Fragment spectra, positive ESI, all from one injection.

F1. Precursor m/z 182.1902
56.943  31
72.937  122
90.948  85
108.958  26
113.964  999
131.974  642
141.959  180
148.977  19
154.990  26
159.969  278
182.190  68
Composition C12H24N+; not identified further. Some main peaks are unassigned, so the spectrum may be mixed. It comes off at 4.4 min.

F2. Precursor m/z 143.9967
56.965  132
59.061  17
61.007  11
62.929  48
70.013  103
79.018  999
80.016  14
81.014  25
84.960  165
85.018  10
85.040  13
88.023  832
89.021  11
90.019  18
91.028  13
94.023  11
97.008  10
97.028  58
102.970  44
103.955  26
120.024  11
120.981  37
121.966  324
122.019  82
Formula: undetermined. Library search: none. It comes off at 6.4 min.

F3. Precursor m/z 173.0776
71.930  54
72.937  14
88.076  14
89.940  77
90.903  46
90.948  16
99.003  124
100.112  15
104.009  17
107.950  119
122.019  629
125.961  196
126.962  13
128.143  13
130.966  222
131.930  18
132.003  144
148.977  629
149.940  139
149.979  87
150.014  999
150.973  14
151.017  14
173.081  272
Tentative composition C6H14NaO4+. The call may need more than this one scan. Some main peaks are unassigned, so the spectrum may be mixed. It comes off at 6.5 min.

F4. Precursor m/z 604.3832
79.030  60
87.044  103 [C4H7O2+]
121.065  118 [C8H9O+]
122.041  58
152.151  61
177.127  999 [C12H17O+ from *Cc1cc(C)c(O)c(C(C)(C)C)c1]
182.833  61
193.232  62
207.102  548 [C12H15O3+]
263.164  567 [C16H23O3+ from *CCOC(=O)CCc1cc(C)c(O)c(C(C)(C)C)c1]
268.071  76
399.138  62
476.244  69
551.708  85
Likely Cc1cc(CCC(=O)OCCOCCOCCOC(=O)CCc2cc(C)c(O)c(C(C)(C)C)c2)cc(C(C)(C)C)c1O (C34H50O8, [M+NH4]+). It comes off at 7.5 min.
Ranked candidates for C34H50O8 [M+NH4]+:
  Cc1cc(CCC(=O)OCCOCCOCCOC(=O)CCc2cc(C)c(O)c(C(C)(C)C)c2)cc(C(C)(C)C)c1O: 0.81
  none of these: 0.19

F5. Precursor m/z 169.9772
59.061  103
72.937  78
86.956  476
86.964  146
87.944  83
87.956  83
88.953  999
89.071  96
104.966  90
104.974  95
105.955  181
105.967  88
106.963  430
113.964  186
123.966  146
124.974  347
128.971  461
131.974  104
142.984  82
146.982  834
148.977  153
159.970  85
Reads as inorganic or metal-containing ion. It comes off at 7.6 min.

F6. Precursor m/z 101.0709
56.965  25
59.061  999 [C2H7N2+]
60.045  111 [C2H6NO+]
60.064  15
74.097  28
79.018  13
101.071  47 [precursor]
Likely formula C4H8N2O ([M+H]+, ion C4H9N2O+). It comes off at 9.0 min.
Ranked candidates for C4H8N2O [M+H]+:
  N-(1-aminoethylidene)acetamide, CC(=O)N=C(C)N: 0.17
  N-(methyliminomethyl)acetamide, CN=CNC(C)=O: 0.05
  none of these: 0.78

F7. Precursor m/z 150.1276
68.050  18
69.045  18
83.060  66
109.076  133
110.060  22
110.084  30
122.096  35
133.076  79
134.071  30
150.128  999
Composition C10H16N+; not identified further. It comes off at 10.5 min.

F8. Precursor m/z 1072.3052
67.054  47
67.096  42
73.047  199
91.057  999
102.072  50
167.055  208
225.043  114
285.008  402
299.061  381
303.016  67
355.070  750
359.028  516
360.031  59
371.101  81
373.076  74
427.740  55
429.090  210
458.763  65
Reads as siloxane background ion. It comes off at 11.3 min.

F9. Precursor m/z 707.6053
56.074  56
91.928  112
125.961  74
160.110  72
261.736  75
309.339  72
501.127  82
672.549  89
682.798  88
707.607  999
Tentative composition C44H80N2NaO3+. Another ion of the same compound would help confirm this. It comes off at 11.4 min.

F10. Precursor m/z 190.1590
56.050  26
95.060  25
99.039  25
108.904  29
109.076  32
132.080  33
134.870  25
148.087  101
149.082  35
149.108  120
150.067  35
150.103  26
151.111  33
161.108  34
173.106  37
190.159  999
Formula: undetermined. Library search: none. It comes off at 12.7 min.

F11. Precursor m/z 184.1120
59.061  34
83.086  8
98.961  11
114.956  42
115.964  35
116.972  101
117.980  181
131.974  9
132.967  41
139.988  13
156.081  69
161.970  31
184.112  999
Reads as inorganic or metal-containing ion. It comes off at 12.8 min.

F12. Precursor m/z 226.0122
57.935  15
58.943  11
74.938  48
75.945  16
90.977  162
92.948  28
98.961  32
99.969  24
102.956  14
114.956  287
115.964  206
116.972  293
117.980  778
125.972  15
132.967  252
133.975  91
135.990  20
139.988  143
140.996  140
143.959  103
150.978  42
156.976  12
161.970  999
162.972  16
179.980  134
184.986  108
Reads as inorganic or metal-containing ion. It comes off at 12.8 min.

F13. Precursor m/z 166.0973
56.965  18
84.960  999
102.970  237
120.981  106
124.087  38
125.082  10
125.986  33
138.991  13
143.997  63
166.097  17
Composition C8H12N3O+; not identified further. This scan alone may not settle the call. Some main peaks are unassigned, so the spectrum may be mixed. It comes off at 12.9 min.

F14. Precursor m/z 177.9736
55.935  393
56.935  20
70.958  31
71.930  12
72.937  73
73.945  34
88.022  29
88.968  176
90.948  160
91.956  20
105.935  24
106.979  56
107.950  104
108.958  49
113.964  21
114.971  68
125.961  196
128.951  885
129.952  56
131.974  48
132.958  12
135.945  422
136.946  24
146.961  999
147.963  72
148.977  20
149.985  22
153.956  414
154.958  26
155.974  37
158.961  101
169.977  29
Reads as inorganic or metal-containing ion. It comes off at 13.4 min.

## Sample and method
Mass spectrometer: Q Exactive
Run type: blank
Method: Luna 1.6 um C18 Polar
Data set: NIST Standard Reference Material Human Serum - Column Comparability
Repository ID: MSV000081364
